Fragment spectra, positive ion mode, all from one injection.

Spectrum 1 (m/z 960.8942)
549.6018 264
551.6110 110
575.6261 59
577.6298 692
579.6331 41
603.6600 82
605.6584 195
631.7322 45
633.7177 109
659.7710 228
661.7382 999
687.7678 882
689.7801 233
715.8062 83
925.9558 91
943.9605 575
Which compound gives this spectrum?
Ion formula probably C61H118NO6+. Retention 1818 s.

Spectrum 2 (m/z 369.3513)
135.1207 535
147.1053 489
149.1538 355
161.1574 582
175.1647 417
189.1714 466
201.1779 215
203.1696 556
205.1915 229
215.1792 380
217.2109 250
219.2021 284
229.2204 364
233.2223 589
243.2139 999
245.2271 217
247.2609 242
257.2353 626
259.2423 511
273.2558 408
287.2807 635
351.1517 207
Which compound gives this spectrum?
Ion formula C27H45+; adduct and structure open. This scan alone may not settle the call. Some main peaks are unassigned, so the spectrum may be mixed. Retention 1830 s.

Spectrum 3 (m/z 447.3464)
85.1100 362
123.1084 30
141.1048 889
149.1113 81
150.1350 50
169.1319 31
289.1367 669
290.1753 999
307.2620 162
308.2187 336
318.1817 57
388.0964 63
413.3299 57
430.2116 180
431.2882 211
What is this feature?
Ion formula C28H47O4+; adduct and structure open. This scan alone may not settle the call. Some main peaks are unassigned, so the spectrum may be mixed. Retention 1836 s.

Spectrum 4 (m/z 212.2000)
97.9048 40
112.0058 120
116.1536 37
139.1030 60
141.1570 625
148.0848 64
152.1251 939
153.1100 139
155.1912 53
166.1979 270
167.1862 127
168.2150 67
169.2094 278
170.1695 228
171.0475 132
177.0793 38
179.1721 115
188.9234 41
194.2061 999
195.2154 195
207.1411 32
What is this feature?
Ion formula probably C13H26NO+. This scan alone may not settle the call. Some main peaks are unassigned, so the spectrum may be mixed. Retention 1841 s.

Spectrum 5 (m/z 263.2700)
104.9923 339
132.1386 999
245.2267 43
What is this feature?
Ion formula probably C14H35N2O2+. Retention 1848 s.
Peak assignments: m/z 132.1386 C7H18NO+

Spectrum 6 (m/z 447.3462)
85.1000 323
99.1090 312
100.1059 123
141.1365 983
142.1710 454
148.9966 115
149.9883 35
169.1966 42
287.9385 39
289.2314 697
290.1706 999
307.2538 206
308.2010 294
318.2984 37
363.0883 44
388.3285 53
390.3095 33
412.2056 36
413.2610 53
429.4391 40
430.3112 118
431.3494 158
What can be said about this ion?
Ion formula C28H47O4+; adduct and structure open. This scan alone may not settle the call. Some main peaks are unassigned, so the spectrum may be mixed. Retention 1859 s.

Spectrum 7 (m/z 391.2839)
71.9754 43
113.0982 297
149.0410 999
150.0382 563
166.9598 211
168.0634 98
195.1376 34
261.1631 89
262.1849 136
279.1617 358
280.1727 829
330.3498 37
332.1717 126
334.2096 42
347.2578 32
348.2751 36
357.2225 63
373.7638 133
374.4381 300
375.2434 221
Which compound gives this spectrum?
Ion formula probably C24H39O4+. Some main peaks are unassigned, so the spectrum may be mixed. Retention 1860 s.

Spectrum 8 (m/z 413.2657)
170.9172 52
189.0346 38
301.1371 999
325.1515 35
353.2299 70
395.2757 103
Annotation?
Ion formula probably C24H38NaO4+. Some main peaks are unassigned, so the spectrum may be mixed. Retention 1869 s.

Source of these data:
Organism: Homo sapiens
Acquired on: LTQ Orbitrap Velos
Treatment: mock infection (no virus)
Extract: chloroform/methanol lipid phase (MPLEx)
Material: hepatocarcinoma cell line cells
Method: lipidomics LC-MS/MS positive mode, LTQ Orbitrap Velos
Time: 0 h
Data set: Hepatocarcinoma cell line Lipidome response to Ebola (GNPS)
Tags: omics, lipidomics, Ebola
MassIVE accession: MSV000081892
